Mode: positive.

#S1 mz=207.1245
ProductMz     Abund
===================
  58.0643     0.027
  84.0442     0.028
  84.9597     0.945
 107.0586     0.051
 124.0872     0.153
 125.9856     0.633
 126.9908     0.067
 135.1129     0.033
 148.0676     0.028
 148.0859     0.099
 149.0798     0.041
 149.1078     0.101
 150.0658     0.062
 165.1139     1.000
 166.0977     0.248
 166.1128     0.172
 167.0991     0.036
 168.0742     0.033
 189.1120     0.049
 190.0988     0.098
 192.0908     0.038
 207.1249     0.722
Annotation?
Ion formula probably C10H15N4O+. A better scan would help confirm this. Retention 13.2 min.

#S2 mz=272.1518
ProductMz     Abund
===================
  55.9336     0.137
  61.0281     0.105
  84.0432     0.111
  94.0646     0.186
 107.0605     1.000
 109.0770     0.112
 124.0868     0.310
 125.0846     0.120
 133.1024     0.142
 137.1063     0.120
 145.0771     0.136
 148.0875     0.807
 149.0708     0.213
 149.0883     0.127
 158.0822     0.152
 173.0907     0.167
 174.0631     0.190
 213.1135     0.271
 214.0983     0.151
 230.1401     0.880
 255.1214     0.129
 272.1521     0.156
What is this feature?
Precursor loses C2H2O to 230.1401. By mass alone: 124.0868 C6H10N3+, 107.0605 C6H7N2+, 94.0646 C6H8N+, 61.0281 C2H5O2+. Formula candidates: C14H18N5O+ (53% of fragment height). Retention 13.2 min.

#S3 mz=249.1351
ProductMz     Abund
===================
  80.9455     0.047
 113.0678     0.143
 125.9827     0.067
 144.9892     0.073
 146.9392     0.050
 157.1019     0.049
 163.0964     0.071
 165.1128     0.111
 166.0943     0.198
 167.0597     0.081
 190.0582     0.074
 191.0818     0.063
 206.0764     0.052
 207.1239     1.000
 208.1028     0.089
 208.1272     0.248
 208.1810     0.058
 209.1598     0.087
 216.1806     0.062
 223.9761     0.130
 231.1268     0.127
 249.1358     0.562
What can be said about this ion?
Precursor loses C2H2O to 207.1239. By mass alone: 163.0964 C7H15O4+. Formula candidates: C12H17N4O2+ (28% of fragment height). Retention 13.3 min.

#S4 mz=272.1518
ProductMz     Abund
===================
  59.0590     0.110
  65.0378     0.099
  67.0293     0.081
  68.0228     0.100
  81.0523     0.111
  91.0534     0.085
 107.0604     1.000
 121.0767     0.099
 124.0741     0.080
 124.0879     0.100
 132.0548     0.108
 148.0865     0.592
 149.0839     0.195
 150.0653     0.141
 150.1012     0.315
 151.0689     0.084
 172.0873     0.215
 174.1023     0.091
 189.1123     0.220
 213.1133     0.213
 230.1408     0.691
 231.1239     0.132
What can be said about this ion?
Precursor loses C2H2O to 230.1408. By mass alone: 174.1023 C10H12N3+, 148.0865 C8H10N3+, 107.0604 C6H7N2+, 91.0534 C7H7+, 67.0293 C3H3N2+, 65.0378 C5H5+. Retention 13.3 min.

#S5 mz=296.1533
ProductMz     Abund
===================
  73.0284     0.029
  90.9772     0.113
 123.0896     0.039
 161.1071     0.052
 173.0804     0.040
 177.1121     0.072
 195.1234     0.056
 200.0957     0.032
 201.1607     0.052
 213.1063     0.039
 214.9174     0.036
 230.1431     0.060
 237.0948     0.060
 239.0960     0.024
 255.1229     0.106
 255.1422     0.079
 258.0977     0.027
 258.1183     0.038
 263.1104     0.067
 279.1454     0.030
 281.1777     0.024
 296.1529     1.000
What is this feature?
By mass alone: 161.1071 C10H13N2+, 73.0284 C3H5O2+. Retention 13.3 min.

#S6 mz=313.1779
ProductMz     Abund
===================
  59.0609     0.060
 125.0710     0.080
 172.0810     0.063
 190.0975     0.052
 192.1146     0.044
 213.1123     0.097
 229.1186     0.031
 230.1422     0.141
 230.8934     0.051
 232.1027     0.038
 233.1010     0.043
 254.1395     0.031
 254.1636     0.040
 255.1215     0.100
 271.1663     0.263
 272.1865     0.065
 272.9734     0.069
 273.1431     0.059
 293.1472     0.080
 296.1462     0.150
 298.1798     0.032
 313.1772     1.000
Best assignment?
Precursor loses C2H2O to 271.1663. By mass alone: 125.0710 C6H9N2O+, 59.0609 C2H7N2+. Retention 13.3 min.

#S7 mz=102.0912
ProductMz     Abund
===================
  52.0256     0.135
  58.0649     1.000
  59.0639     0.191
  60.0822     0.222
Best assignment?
Ion formula probably C5H12NO+. (p = 0.78). Retention 13.3 min.
Peak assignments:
- 58.0649: C3H8N+ (loss of C2H4O)

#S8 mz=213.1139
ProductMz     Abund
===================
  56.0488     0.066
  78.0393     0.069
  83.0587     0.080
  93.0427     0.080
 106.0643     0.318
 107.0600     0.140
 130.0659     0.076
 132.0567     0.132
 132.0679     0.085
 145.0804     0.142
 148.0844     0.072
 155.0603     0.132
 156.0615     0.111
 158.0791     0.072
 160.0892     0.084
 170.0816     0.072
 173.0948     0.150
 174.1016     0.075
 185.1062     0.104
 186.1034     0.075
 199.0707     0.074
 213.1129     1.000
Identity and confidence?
Likely formula C12H12N4 ([M+H]+, ion C12H13N4+). Retention 13.4 min.

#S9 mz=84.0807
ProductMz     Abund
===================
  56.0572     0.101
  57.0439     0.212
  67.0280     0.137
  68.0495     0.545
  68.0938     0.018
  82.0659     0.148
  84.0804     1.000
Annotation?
Ion formula probably C5H10N+. Retention 13.4 min.

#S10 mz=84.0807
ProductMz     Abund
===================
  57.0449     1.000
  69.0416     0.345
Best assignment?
Ion formula probably C5H10N+. A better scan would help confirm this. Retention 13.4 min.

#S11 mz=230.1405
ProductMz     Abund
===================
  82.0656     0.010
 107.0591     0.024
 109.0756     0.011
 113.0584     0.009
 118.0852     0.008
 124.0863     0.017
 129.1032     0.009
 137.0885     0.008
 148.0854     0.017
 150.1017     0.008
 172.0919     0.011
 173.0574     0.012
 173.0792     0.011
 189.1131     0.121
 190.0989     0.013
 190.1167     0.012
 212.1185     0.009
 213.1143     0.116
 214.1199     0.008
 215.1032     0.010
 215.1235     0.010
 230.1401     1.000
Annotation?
Ion formula probably C12H16N5+. Retention 13.5 min.

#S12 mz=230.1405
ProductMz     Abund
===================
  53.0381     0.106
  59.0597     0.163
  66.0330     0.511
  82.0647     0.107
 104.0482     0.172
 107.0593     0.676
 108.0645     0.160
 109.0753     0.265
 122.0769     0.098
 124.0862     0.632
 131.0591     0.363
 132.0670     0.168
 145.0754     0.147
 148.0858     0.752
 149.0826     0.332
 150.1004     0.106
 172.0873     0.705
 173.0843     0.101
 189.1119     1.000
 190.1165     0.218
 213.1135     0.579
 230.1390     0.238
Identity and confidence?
The ion is C12H16N5+. (p = 0.99). Retention 13.5 min.
Peak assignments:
- 53.0381: C4H5+
- 59.0597: C2H7N2+
- 66.0330: C4H4N+
- 82.0647: C5H8N+
- 107.0593: C6H7N2+
- 109.0753: C6H9N2+
- 124.0862: C6H10N3+
- 131.0591: C8H7N2+ (loss of C4H9N3)
- 132.0670: C8H8N2+•
- 145.0754: C9H9N2+ (loss of C3H7N3)
- 148.0858: C8H10N3+ (loss of C4H6N2)
- 149.0826: C7H9N4+ (loss of C5H7N)
- 172.0873: C10H10N3+ (loss of C2H6N2)
- 213.1135: C12H13N4+ (loss of NH3)
- 230.1390: precursor

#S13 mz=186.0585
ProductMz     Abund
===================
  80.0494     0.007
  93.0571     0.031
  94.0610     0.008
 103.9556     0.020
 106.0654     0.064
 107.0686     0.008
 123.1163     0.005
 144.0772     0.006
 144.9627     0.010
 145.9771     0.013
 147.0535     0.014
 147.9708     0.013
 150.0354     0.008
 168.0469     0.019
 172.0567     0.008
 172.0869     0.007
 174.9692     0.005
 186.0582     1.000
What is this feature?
Likely formula C8H11NO2S ([M+H]+, ion C8H12NO2S+). Likely class: Pyridines and derivatives. A better scan would help confirm this. (p = 0.93). Retention 13.5 min.
Peak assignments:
- 80.0494: C5H6N+
- 93.0571: C6H7N+•
- 106.0654: C7H8N+ (loss of CH4O2S)
- 168.0469: C8H10NOS+ (loss of H2O)
- 186.0582: precursor

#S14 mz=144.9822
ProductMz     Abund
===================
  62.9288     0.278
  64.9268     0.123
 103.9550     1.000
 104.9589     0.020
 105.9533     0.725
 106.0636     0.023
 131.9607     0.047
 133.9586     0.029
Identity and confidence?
Likely inorganic or metal-containing ion. (p = 0.80). Retention 13.5 min.

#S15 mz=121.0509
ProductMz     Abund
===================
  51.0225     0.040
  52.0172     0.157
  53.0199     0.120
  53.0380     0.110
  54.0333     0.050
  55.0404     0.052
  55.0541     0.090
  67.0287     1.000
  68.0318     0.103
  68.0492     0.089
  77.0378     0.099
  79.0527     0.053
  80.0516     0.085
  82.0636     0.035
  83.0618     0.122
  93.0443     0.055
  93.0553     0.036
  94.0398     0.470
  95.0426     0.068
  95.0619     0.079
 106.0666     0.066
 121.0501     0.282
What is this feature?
Likely formula C5H4N4 ([M+H]+, ion C5H5N4+). A better scan would help confirm this. (p = 0.83). Retention 13.5 min.
Candidates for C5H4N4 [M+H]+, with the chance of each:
- Purine, c1ncc2nc[nH]c2n1 27%
- 3aH-pyrazolo[4,3-d]pyrimidine, C1=NC=NC2C=NN=C12 3%
- other 70%
Peak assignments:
- 52.0172: C3H2N+ (loss of C2H3N3)
- 54.0333: C3H4N+ (loss of C2HN3)
- 67.0287: C3H3N2+ (loss of C2H2N2)
- 94.0398: C4H4N3+ (loss of HCN)
- 121.0501: precursor

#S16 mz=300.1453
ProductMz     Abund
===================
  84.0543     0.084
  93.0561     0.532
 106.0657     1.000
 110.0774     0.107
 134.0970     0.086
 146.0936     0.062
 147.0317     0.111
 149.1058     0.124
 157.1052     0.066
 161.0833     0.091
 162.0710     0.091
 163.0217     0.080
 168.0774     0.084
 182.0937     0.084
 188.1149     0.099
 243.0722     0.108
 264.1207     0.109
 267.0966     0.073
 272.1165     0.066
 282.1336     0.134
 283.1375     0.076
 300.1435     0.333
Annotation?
Ion formula probably C14H22NO6+. This spectrum alone may not be enough to confirm it. (p = 0.55). Retention 13.6 min.
Peak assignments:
- 106.0657: C7H8N+
- 134.0970: C9H12N+
- 147.0317: C8H5NO2+•
- 282.1336: C14H20NO5+ (loss of H2O)
- 300.1435: precursor

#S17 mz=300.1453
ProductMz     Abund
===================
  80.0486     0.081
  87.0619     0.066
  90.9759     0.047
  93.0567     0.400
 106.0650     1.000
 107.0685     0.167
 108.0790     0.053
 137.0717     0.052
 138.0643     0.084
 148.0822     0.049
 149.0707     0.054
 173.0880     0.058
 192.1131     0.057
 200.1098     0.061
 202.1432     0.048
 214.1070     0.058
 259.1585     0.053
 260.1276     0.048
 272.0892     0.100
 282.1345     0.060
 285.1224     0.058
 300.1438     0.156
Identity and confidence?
By mass alone: 106.0650 C7H8N+. Formula candidates: C14H22NO6+ (34% of fragment height). Retention 13.6 min.

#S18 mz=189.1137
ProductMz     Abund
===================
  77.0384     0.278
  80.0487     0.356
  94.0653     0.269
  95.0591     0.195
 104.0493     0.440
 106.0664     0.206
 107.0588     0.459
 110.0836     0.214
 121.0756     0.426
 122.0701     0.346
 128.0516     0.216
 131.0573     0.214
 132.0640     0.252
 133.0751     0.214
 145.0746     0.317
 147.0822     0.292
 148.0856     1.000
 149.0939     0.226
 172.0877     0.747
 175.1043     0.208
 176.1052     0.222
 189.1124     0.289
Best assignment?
Ion formula probably C10H13N4+. A better scan would help confirm this. Retention 13.6 min.

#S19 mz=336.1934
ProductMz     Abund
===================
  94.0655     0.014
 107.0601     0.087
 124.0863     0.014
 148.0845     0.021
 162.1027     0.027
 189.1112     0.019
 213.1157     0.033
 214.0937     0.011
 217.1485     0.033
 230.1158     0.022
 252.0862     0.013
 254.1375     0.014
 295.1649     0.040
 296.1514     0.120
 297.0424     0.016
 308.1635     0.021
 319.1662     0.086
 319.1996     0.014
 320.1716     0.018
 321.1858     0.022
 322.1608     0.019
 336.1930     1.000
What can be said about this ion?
Ion formula probably C18H22N7+. A better scan would help confirm this. Retention 13.6 min.

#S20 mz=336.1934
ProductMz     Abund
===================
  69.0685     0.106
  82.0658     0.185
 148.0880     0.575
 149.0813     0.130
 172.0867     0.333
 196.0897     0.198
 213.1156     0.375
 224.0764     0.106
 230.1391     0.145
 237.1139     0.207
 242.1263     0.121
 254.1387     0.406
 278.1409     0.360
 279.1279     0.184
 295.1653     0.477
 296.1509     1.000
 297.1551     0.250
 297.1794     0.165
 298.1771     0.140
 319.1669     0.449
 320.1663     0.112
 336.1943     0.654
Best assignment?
Ion formula probably C18H22N7+. A better scan would help confirm this. Retention 13.6 min.

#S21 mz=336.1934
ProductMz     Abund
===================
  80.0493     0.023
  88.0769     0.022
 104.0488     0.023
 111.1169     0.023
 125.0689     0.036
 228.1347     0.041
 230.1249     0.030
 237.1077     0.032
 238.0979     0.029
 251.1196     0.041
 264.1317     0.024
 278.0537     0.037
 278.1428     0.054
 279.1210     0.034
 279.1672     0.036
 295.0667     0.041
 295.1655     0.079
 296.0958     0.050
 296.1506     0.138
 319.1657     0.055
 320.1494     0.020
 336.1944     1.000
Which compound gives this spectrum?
Ion formula probably C18H22N7+. A better scan would help confirm this. Retention 13.7 min.

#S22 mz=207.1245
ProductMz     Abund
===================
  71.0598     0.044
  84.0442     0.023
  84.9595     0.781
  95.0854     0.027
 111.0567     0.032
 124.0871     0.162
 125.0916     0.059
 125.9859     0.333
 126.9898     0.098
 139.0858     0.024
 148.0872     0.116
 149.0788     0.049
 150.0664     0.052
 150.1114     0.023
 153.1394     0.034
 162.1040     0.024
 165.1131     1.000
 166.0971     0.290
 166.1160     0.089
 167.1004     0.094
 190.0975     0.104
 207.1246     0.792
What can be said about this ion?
Likely formula C10H14N4O ([M+H]+, ion C10H15N4O+). (p = 0.84). Retention 13.7 min.
Peak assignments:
- 71.0598: C3H7N2+
- 124.0871: C6H10N3+ (loss of C4H5NO)
- 148.0872: C8H10N3+ (loss of C2H5NO)
- 150.0664: C7H8N3O+ (loss of C3H7N)
- 165.1131: C8H13N4+ (loss of C2H2O)
- 166.0971: C8H12N3O+ (loss of C2H3N)
- 190.0975: C10H12N3O+ (loss of NH3)
- 207.1246: precursor

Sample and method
Sample: method: lipidomics CSH positive MS/MS; run type: pooled QC
Data set: Metabolomics Workbench ST000354 - GNPS - Metabolite comparison of mouse gastric tissue and glands
